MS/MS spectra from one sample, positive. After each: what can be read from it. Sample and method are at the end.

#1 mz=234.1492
59.050 11 C3H7O+
67.911 3
120.081 3 C8H10N+
122.060 4 C7H8NO+
133.052 3 C8H7NO+•
137.084 6 C8H11NO+•
147.068 5 C9H9NO+•
148.076 25 C9H10NO+ loss of C5H10O
150.092 7 C9H12NO+ loss of C5H8O
162.091 4 C10H12NO+ loss of C4H8O
163.099 4 C10H13NO+•
164.107 4 C10H14NO+ loss of C4H6O
173.084 3 C11H11NO+•
176.107 15 C11H14NO+ loss of C3H6O
188.107 11 C12H14NO+ loss of C2H6O
190.123 3 C12H16NO+ loss of C2H4O
192.102 3 C11H14NO2+ loss of C3H6
192.138 20
201.115 9 C13H15NO+•
204.102 4 C12H14NO2+ loss of C2H6
216.139 26 C14H18NO+ loss of H2O
234.149 100 precursor
Result: Ion formula probably C14H20NO2+. (p = 0.89). RT 3.5 min. Collision energy 40.

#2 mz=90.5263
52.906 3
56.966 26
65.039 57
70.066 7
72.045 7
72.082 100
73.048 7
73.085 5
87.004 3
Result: Not annotated. RT 3.5 min. Collision energy 40.

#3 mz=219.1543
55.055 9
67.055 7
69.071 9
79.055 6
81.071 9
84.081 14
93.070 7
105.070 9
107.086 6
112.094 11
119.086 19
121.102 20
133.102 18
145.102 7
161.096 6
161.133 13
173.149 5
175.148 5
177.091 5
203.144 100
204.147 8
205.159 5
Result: By mass alone: 84.081 C5H10N+, 69.071 C5H9+, 55.055 C4H7+. The spectrum may be mixed. RT 3.5 min. Collision energy 40.

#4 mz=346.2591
55.055 2
60.045 100
67.055 4
71.086 2
81.071 3
84.082 3
86.097 2
93.070 2
95.086 2
99.081 3
109.101 4
139.112 3
142.123 3
155.107 3
160.133 8 C8H18NO2+
173.117 7 C9H17O3+
196.134 2
211.133 5
232.155 5 C11H22NO4+
293.211 2
346.259 23 precursor
Result: Ion formula probably C18H36NO5+. This spectrum alone may not be enough to confirm it. (p = 0.80). RT 3.5 min. Collision energy 40.

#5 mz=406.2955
67.055 5 C5H7+
81.071 9 C6H9+
91.055 4 C7H7+
93.070 8 C7H9+
95.086 11 C7H11+
105.070 6 C8H9+
107.086 7 C8H11+
109.101 4 C8H13+
119.086 5 C9H11+
121.101 6 C9H13+
131.086 4 C10H11+
133.102 6 C10H13+
135.117 7 C10H15+
145.101 5 C11H13+
147.117 6 C11H15+
157.101 7 C12H13+
159.117 6 C12H15+
353.248 7 C24H33O2+ loss of 2 H2O + NH3
370.274 5 C24H36NO2+ loss of 2 H2O
371.259 3 C24H35O3+ loss of H2O + NH3
388.284 26
406.297 100 precursor
Result: Composition C24H40NO4+; not identified further. Likely class: Steroids and steroid derivatives. (p = 0.99). RT 3.5 min. Collision energy 40.
Candidates for C24H39NO4 [M+H]+, with the chance of each: CC(CCC(=O)O)C1CCC2C3NC(=O)CC4CC(O)CCC4(C)C3CCC12C 14% | CC(CCC(=O)O)C1CCC2C3C(=NO)CC4CC(O)CCC4(C)C3CCC12C 4% | CC(CCC(=O)O)C1CCC2C3CCC4CC(O)CCC4(C)C3CC(=O)NC12C 4% | other 78%

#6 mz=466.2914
55.055 7 C4H7+
67.055 8 C5H7+
71.086 5 C5H11+
79.055 6 C6H7+
81.034 5 C5H5O+
81.070 7 C6H9+
83.050 6 C5H7O+
83.061 7 C4H7N2+
83.086 4 C6H11+
91.055 4 C7H7+
93.045 4 C5H5N2+
93.070 6 C7H9+
95.061 10 C5H7N2+
95.086 5 C7H11+
110.072 64 C5H8N3+
136.076 7 C8H10NO+
156.077 15 C6H10N3O2+
164.071 6 C9H10NO2+
211.123 5 C14H15N2+
343.166 31
420.286 19 C23H38N3O4+ loss of CH2O2
466.290 100 precursor
Result: Ion formula probably C24H40N3O6+. (p = 0.64). RT 3.6 min. Collision energy 40.

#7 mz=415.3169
55.055 11 C4H7+
67.055 13 C5H7+
69.071 15 C5H9+
70.066 26 C4H8N+
72.081 100 C4H10N+
79.055 13 C6H7+
81.071 20 C6H9+
91.054 10 C7H7+
93.071 12 C7H9+
95.086 11 C7H11+
107.049 15 C7H7O+
137.060 19 C8H9O2+
220.134 13 C13H18NO2+
237.160 13
240.160 14 C13H22NO3+
255.175 11
257.185 33
343.274 13 C22H35N2O+ loss of H8O4
361.284 23
379.296 17 C22H39N2O3+ loss of 2 H2O
397.307 35 C22H41N2O4+ loss of H2O
415.318 39 precursor
Result: Ion C22H43N2O5+, likely [M+H]+ of C22H42N2O5; structure open. (p = 0.85). RT 3.6 min. Collision energy 40.

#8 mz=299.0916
70.066 4
79.055 2
81.070 3
86.097 3
95.086 3
105.070 4
107.050 100 C7H7O+
116.071 5
123.045 3
131.049 3
133.065 10 C9H9O+
145.065 4
147.044 4 C9H7O2+
161.060 3
183.080 3
187.039 3
193.050 3
207.081 3
239.071 13 C15H11O3+ loss of C2H4O2
253.085 15
281.082 10 C17H13O4+ loss of H2O
299.093 6 precursor
Result: Ion C17H15O5+, likely [M+H]+ of C17H14O5; structure open. (p = 0.70). RT 3.6 min. Collision energy 40.
Candidates for C17H14O5 [M+H]+, with the chance of each: O=C1C=C(c2ccc(O)cc2O)C(Cc2ccc(O)cc2)O1 41% | O=C1OC(Cc2ccc(O)cc2)C(c2ccc(O)cc2)=C1O 4% | other 55%

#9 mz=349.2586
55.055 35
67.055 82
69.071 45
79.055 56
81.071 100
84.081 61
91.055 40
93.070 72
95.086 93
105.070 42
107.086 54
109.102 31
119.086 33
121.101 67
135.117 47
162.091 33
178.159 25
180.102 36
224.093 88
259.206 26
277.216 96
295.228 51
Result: Mass differences fit 3 H2O to 295.228. By mass alone: 135.117 C10H15+, 121.101 C9H13+, 119.086 C9H11+, 109.102 C8H13+, 107.086 C8H11+, 105.070 C8H9+, 95.086 C7H11+, 93.070 C7H9+, 91.055 C7H7+, 84.081 C5H10N+, 81.071 C6H9+, 79.055 C6H7+, 69.071 C5H9+, 67.055 C5H7+, 55.055 C4H7+. Commonly read as 91.055 (benzyl or tropylium), 84.081 (lysine or pipecolate immonium), though other structures fit. RT 3.6 min. Collision energy 40.

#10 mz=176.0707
117.034 3
130.065 100 C9H8N+ indolylmethyl (quinolinium)
131.069 5
145.029 5 C9H5O2+ loss of CH5N
176.071 8 precursor
Result: Likely Indole-3-acetic acid, O=C(O)Cc1c[nH]c2ccccc12 (C10H9NO2, [M+H]+). Likely class: Indoles and derivatives. (p = 0.76). RT 3.6 min. Collision energy 40.
Candidates for C10H9NO2 [M+H]+, with the chance of each: Indole-3-acetic acid, O=C(O)Cc1c[nH]c2ccccc12 76% | other 24%

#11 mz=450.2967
50.033 5
55.055 3
67.055 5 C5H7+
69.071 2
79.055 3
81.070 5 C6H9+
83.061 14 C4H7N2+
84.081 3
89.060 3
93.045 8 C5H5N2+
93.070 3
95.061 15 C5H7N2+
95.086 4
110.072 100 C5H8N3+
111.055 3
112.087 5 C5H10N3+
136.062 3
156.077 19 C6H10N3O2+
404.289 14
450.295 91 precursor
Result: Ion C24H40N3O5+, likely [M+H]+ of C24H39N3O5; structure open. (p = 0.78). RT 3.7 min. Collision energy 40.

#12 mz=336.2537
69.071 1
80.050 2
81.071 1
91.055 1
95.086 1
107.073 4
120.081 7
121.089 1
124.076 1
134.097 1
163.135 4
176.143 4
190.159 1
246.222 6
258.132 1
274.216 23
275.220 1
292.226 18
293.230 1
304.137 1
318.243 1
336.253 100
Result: Composition C20H34NO3+; not identified further. RT 3.7 min. Collision energy 40.

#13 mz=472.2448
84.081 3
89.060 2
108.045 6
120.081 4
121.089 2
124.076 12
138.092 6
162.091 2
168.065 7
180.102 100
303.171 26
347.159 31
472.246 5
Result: By mass alone: 124.076 C7H10NO+, 108.045 C6H6NO+. RT 3.7 min. Collision energy 40.

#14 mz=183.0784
56.943 4
67.055 2
72.938 5
81.070 3
86.097 4
90.948 2
95.050 6 C6H7O+ loss of H9O3P
98.985 100 H4O4P+ loss of C6H12
105.034 44
109.102 4
113.964 22
114.055 2
115.059 2
125.000 2
127.016 22 C2H8O4P+ loss of C4H8
131.975 6
137.096 3
141.959 4
155.047 7 C4H12O4P+ loss of C2H4
159.969 3
183.081 8 precursor
Result: Triethyl phosphate, CCOP(=O)(OCC)OCC; C6H15O4P, [M+H]+. No standard was run. Likely class: Organic phosphoric acids and derivatives. This scan alone may not settle the call. (p = 0.91) The spectrum may be mixed. RT 3.7 min. Collision energy 40.
Candidates for C6H15O4P [M+H]+, with the chance of each: Triethyl phosphate, CCOP(=O)(OCC)OCC 91% | other 9%

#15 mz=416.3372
55.055 9 C4H7+
58.066 5 C3H8N+
60.082 12 C3H10N+
67.055 6 C5H7+
69.071 5 C5H9+
70.066 4 C4H8N+
71.086 8 C5H11+
72.082 7 C4H10N+
79.055 5 C6H7+
81.070 7 C6H9+
83.086 5 C6H11+
86.061 6 C4H8NO+
86.097 4 C5H12N+
93.070 4 C7H9+
95.086 4 C7H11+
97.102 6 C7H13+
102.092 42 C5H12NO+
104.071 5 C4H10NO2+
104.108 12 C5H14NO+
107.086 4 C8H11+
125.096 4 C8H13O+
416.338 100 precursor
Result: Ion formula probably C23H46NO5+. (p = 0.85). RT 3.7 min. Collision energy 40.

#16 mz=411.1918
70.066 2
72.082 5 C4H10N+
89.039 4
89.108 3
91.055 4
117.034 17 C8H5O+
119.050 9 C8H7O+
145.029 51 C9H5O2+
147.044 52 C9H7O2+ coumaroyl acylium
149.060 7 C9H9O2+
177.055 100 C10H9O3+ feruloyl acylium
218.118 5 C13H16NO2+
235.144 27 C13H19N2O2+
248.128 2
261.123 3
265.154 23
411.191 6 precursor
Result: Likely COc1cc(C=CC(=O)NCCCCNC(=O)C=Cc2ccc(O)cc2)ccc1O (C23H26N2O5, [M+H]+). Likely class: Cinnamic acids and derivatives. (p = 0.73). RT 3.7 min. Collision energy 40.
Candidates for C23H26N2O5 [M+H]+, with the chance of each: COc1cc(C=CC(=O)NCCCCNC(=O)C=Cc2ccc(O)cc2)ccc1O 73% | Coumaroyl feruloylputrescine, COc1cc(C=CC(=O)N(CCCCN)C(=O)C=Cc2ccc(O)cc2)ccc1O 4% | other 23%

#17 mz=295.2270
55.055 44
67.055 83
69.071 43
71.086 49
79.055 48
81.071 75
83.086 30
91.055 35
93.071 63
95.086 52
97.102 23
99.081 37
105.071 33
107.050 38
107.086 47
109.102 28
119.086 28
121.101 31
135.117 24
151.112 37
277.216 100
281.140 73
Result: Mass differences fit H2O to 277.216. By mass alone: 135.117 C10H15+, 121.101 C9H13+, 119.086 C9H11+, 109.102 C8H13+, 107.086 C8H11+, 107.050 C7H7O+, 105.071 C8H9+, 99.081 C6H11O+, 97.102 C7H13+, 95.086 C7H11+, 93.071 C7H9+, 91.055 C7H7+, 83.086 C6H11+, 81.071 C6H9+, 79.055 C6H7+, 71.086 C5H11+, 69.071 C5H9+, 67.055 C5H7+, 55.055 C4H7+. Commonly read as 91.055 (benzyl or tropylium), though other structures fit. RT 3.7 min. Collision energy 40.

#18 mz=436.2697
55.055 7 C4H7+
67.055 5 C5H7+
69.071 3
70.066 3
71.086 6 C5H11+
79.055 3
81.071 5 C6H9+
83.086 5 C6H11+
91.055 2
93.070 4
95.086 3
97.102 7 C7H13+
99.081 4
107.086 3
123.056 6
124.040 100
125.096 6 C8H13O+
189.113 6 C9H17O4+
277.217 2
401.250 2
Result: Ion formula probably C24H38NO6+. This spectrum alone may not be enough to confirm it. (p = 0.65). RT 3.8 min. Collision energy 40.

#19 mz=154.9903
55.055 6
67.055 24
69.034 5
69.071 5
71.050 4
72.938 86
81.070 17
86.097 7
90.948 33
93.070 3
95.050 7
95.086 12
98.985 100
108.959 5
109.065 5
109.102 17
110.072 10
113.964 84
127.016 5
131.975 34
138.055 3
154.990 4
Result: Reads as inorganic or metal-containing ion. (p = 0.80). RT 3.8 min. Collision energy 40.

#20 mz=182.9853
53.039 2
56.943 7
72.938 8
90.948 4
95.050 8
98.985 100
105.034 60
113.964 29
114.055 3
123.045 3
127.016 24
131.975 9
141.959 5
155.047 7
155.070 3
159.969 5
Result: Reads as inorganic or metal-containing ion. This scan alone may not settle the call. (p = 0.78) The spectrum may be mixed. RT 3.8 min. Collision energy 40.

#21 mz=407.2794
67.055 11 C5H7+
81.071 18 C6H9+
91.055 10 C7H7+
93.070 13 C7H9+
95.086 18 C7H11+
105.070 21 C8H9+
107.086 19 C8H11+
119.086 15 C9H11+
121.101 13 C9H13+
131.086 11 C10H11+
133.101 21 C10H13+
145.102 14 C11H13+
147.117 11 C11H15+
149.108 17
150.115 34
157.101 13 C12H13+
159.117 19 C12H15+
177.139 14
179.106 16
353.248 33 C24H33O2+ loss of 3 H2O
371.262 35
389.277 100
Result: Composition C24H39O5+; not identified further. (p = 0.99) The spectrum may be mixed. RT 3.8 min. Collision energy 40.

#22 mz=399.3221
55.055 14 C4H7+
67.055 19 C5H7+
69.071 19 C5H9+
70.066 24 C4H8N+
72.081 100 C4H10N+
79.055 16 C6H7+
81.070 21 C6H9+
91.055 15 C7H7+
93.070 19 C7H9+
95.086 15 C7H11+
98.060 9 C5H8NO+
105.070 14 C8H9+
107.086 11 C8H11+
109.102 9 C8H13+
119.086 9 C9H11+
121.102 8 C9H13+
131.086 8 C10H11+
346.274 13 C22H36NO2+ loss of 2 H2O + NH3
363.300 58
364.284 10
381.312 76 C22H41N2O3+ loss of H2O
399.322 41 precursor
Result: Ion C22H43N2O4+, likely [M+H]+ of C22H42N2O4; structure open. (p = 0.90). RT 3.8 min. Collision energy 40.

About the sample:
Species: Mus musculus
Instrument: ABI Sciex 5600 TripleTOF
Study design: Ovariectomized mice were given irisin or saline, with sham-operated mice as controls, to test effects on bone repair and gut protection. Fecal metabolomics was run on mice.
Treatment: ovariectomy plus saline injection
Material: Feces
This injection: sample source: feces; chromatography: Reversed phase; ACQUITY UPLC BEH C18 (100 x 2.1mm,1.7um)
Title: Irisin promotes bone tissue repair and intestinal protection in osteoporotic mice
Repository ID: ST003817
